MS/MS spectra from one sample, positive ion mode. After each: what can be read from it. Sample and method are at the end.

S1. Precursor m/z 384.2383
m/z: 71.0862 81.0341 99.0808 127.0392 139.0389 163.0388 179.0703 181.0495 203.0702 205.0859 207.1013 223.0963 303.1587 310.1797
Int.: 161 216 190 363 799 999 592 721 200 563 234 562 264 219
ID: By mass alone: 127.0392 C6H7O3+, 99.0808 C6H11O+, 81.0341 C5H5O+, 71.0862 C5H11+. No formula scored well. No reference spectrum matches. Elutes at 2.4 min.

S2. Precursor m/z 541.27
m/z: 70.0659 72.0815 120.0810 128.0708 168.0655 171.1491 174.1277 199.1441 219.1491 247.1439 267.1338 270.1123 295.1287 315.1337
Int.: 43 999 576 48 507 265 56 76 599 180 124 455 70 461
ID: By mass alone: 120.0810 C8H10N+, 72.0815 C4H10N+. Possible markers: 120.0810 (phenylalanine immonium). No formula scored well. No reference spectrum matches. Elutes at 2.4 min.

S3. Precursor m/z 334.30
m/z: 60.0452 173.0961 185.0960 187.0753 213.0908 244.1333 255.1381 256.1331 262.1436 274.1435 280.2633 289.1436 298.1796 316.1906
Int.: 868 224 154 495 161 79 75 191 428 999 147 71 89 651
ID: No formula scored well. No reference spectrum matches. Elutes at 2.5 min.

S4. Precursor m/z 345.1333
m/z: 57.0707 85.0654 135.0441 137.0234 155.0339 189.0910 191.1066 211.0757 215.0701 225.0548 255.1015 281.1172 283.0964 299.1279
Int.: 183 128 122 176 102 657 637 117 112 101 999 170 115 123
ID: By mass alone: 137.0234 C7H5O3+, 85.0654 C5H9O+. No formula scored well. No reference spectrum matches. Elutes at 2.5 min.

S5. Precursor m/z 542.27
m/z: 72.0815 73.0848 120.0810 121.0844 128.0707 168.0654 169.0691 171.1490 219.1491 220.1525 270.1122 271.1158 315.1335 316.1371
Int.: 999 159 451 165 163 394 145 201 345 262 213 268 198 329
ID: By mass alone: 128.0707 C6H10NO2+, 120.0810 C8H10N+, 72.0815 C4H10N+. Possible markers: 120.0810 (phenylalanine immonium). No formula scored well. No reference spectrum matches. Elutes at 2.5 min.

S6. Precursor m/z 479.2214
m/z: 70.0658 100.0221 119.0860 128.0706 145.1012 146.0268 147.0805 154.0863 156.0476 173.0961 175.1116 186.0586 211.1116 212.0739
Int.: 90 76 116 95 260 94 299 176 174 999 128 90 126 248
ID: By mass alone: 145.1012 C11H13+, 128.0706 C6H10NO2+, 119.0860 C9H11+, 70.0658 C4H8N+. No formula scored well. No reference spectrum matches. Elutes at 2.5 min.

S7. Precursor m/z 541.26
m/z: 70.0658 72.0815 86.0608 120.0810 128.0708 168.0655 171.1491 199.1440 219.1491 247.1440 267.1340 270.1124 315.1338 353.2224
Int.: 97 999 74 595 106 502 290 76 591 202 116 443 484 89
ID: By mass alone: 128.0708 C6H10NO2+, 120.0810 C8H10N+, 86.0608 C4H8NO+, 72.0815 C4H10N+, 70.0658 C4H8N+. Possible markers: 120.0810 (phenylalanine immonium). No formula scored well. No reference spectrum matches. Elutes at 2.5 min.

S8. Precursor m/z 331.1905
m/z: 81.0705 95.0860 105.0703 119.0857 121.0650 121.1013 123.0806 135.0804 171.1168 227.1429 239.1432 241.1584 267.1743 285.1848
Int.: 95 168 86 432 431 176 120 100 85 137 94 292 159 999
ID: By mass alone: 123.0806 C8H11O+, 121.1013 C9H13+, 121.0650 C8H9O+, 119.0857 C9H11+, 105.0703 C8H9+, 95.0860 C7H11+, 81.0705 C6H9+. No formula scored well. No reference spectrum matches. Elutes at 2.5 min.

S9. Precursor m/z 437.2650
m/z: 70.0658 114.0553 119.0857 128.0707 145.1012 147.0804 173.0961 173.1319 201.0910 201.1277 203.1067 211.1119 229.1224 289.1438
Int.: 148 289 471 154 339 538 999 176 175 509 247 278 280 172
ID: By mass alone: 128.0707 C6H10NO2+, 119.0857 C9H11+, 114.0553 C5H8NO2+, 70.0658 C4H8N+. No formula scored well. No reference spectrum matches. Elutes at 2.5 min.

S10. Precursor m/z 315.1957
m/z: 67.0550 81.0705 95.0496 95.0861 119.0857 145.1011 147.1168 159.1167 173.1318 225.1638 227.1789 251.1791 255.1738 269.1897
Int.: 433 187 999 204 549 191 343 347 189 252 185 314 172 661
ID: By mass alone: 119.0857 C9H11+, 95.0861 C7H11+, 95.0496 C6H7O+, 81.0705 C6H9+, 67.0550 C5H7+. No formula scored well. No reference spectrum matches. Elutes at 2.5 min.

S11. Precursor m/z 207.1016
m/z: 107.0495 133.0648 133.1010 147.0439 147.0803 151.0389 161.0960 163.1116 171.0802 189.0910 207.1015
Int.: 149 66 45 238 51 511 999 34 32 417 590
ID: By mass alone: 133.0648 C9H9O+, 107.0495 C7H7O+. No formula scored well. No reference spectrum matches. Elutes at 2.6 min.

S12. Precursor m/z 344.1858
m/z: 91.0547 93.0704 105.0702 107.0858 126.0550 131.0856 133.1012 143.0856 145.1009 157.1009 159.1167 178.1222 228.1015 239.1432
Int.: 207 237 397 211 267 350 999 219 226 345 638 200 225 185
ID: By mass alone: 143.0856 C11H11+, 133.1012 C10H13+, 131.0856 C10H11+, 126.0550 C6H8NO2+, 107.0858 C8H11+, 105.0702 C8H9+, 93.0704 C7H9+, 91.0547 C7H7+. Possible markers: 91.0547 (benzyl or tropylium). No formula scored well. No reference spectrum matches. Elutes at 2.6 min.

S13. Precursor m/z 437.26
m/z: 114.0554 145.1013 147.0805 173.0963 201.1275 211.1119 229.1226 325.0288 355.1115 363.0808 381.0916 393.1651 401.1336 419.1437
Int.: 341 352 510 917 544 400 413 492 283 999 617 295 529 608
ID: By mass alone: 147.0805 C10H11O+, 145.1013 C11H13+, 114.0554 C5H8NO2+. No formula scored well. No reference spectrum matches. Elutes at 2.6 min.

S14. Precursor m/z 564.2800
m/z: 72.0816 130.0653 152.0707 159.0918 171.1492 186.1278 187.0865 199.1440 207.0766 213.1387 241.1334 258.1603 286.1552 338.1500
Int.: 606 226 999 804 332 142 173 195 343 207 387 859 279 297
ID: By mass alone: 159.0918 C10H11N2+, 130.0653 C9H8N+, 72.0816 C4H10N+. Possible markers: 159.0918 (tryptophan immonium), 130.0653 (indole methylene). No formula scored well. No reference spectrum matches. Elutes at 2.6 min.

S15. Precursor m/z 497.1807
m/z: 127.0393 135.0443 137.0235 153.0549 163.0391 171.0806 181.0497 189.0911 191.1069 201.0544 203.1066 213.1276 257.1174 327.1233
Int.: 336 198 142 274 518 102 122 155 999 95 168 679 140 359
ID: By mass alone: 153.0549 C8H9O3+, 137.0235 C7H5O3+, 127.0393 C6H7O3+. No formula scored well. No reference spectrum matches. Elutes at 2.7 min.

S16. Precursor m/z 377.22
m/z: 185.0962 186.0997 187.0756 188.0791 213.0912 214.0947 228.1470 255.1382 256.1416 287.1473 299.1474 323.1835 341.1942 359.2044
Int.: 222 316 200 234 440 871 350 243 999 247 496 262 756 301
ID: No formula scored well. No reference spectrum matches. Elutes at 2.7 min.

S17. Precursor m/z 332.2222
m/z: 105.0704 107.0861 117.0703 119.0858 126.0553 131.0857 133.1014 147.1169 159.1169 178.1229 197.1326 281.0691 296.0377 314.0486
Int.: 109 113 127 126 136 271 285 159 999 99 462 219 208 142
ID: By mass alone: 159.1169 C12H15+, 147.1169 C11H15+, 133.1014 C10H13+, 131.0857 C10H11+, 126.0553 C6H8NO2+, 119.0858 C9H11+, 117.0703 C9H9+, 107.0861 C8H11+, 105.0704 C8H9+. No formula scored well. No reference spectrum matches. Elutes at 2.7 min.

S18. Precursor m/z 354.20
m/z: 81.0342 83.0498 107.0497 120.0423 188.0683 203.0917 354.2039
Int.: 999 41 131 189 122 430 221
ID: By mass alone: 107.0497 C7H7O+, 81.0342 C5H5O+. No formula scored well. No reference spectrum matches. Elutes at 2.7 min.

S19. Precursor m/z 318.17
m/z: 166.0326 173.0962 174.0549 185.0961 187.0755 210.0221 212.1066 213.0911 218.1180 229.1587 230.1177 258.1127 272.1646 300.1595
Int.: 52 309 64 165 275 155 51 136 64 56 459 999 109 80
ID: No formula scored well. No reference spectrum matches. Elutes at 2.7 min.

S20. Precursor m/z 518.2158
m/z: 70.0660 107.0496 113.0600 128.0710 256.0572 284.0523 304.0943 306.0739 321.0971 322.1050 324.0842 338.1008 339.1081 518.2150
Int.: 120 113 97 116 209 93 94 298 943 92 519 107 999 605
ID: By mass alone: 128.0710 C6H10NO2+, 113.0600 C6H9O2+, 107.0496 C7H7O+. No formula scored well. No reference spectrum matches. Elutes at 2.7 min.

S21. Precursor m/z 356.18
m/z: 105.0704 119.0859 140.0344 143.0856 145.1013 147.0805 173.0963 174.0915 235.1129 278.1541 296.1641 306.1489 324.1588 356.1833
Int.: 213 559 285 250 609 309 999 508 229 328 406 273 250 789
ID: By mass alone: 147.0805 C10H11O+, 145.1013 C11H13+, 143.0856 C11H11+, 140.0344 C6H6NO3+, 119.0859 C9H11+, 105.0704 C8H9+. No formula scored well. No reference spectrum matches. Elutes at 2.8 min.

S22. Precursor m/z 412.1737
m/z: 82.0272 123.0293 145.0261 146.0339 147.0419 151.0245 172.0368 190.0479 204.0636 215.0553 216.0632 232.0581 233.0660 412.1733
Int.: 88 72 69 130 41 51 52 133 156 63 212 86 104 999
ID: No formula scored well. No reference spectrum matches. Elutes at 2.8 min.

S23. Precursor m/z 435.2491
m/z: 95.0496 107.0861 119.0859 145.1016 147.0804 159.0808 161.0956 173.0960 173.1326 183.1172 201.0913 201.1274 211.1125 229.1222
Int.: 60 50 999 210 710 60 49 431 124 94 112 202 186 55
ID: By mass alone: 173.1326 C13H17+, 145.1016 C11H13+, 119.0859 C9H11+, 95.0496 C6H7O+. No formula scored well. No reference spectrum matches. Elutes at 2.8 min.

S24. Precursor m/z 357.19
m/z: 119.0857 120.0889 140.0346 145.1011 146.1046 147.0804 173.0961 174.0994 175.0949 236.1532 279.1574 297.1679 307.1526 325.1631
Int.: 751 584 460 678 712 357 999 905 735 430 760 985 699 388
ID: Tentative composition C21H26NO4+. What was isolated is the M+1 isotope of that ion. Elutes at 2.8 min.

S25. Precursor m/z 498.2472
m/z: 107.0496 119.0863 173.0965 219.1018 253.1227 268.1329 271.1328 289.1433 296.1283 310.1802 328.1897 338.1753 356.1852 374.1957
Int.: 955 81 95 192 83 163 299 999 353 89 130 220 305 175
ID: By mass alone: 119.0863 C9H11+, 107.0496 C7H7O+. No formula scored well. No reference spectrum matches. Elutes at 2.8 min.

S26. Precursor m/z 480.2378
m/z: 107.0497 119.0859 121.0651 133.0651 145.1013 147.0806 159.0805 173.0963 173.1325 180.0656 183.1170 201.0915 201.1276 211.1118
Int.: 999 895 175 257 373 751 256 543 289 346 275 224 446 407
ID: By mass alone: 147.0806 C10H11O+, 145.1013 C11H13+, 121.0651 C8H9O+, 119.0859 C9H11+, 107.0497 C7H7O+. No formula scored well. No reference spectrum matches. Elutes at 2.9 min.

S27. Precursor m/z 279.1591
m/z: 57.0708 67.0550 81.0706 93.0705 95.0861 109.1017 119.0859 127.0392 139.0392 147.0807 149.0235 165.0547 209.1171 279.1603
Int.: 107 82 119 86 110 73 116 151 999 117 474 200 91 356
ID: By mass alone: 149.0235 C8H5O3+, 139.0392 C7H7O3+, 127.0392 C6H7O3+, 119.0859 C9H11+, 109.1017 C8H13+, 95.0861 C7H11+, 93.0705 C7H9+, 81.0706 C6H9+, 67.0550 C5H7+. Possible markers: 149.0235 (phthalate). No formula scored well. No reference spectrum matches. Elutes at 3.0 min.

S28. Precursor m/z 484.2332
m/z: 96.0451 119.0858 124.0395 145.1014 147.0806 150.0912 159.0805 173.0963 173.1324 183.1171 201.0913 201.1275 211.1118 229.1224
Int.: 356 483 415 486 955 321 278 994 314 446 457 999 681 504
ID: By mass alone: 147.0806 C10H11O+, 145.1014 C11H13+, 124.0395 C6H6NO2+, 119.0858 C9H11+, 96.0451 C5H6NO+. No formula scored well. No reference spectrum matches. Elutes at 3.0 min.

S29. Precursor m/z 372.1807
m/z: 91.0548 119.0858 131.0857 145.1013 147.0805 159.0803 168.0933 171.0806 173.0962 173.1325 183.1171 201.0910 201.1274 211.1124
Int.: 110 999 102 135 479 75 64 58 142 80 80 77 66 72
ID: By mass alone: 147.0805 C10H11O+, 145.1013 C11H13+, 131.0857 C10H11+, 119.0858 C9H11+, 91.0548 C7H7+. No formula scored well. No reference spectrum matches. Elutes at 3.0 min.

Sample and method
Organism: Penicillium sp.
Mass spectrometer: Q-Exactive Plus
Preparation in this study: Q-Exactive Plus, data-dependent MS2, positive mode.
Study design: Penicillium sp. was grown on potato dextrose broth that had been depleted by solid-phase extraction, over successive generations. The design probes how depleted medium affects metabolite production.
Method: Q-Exactive Plus, ddMS2, positive mode
Medium: potato dextrose broth, SPE-depleted
Dataset: Penicillium sp SPE DepletedMedia
Accession: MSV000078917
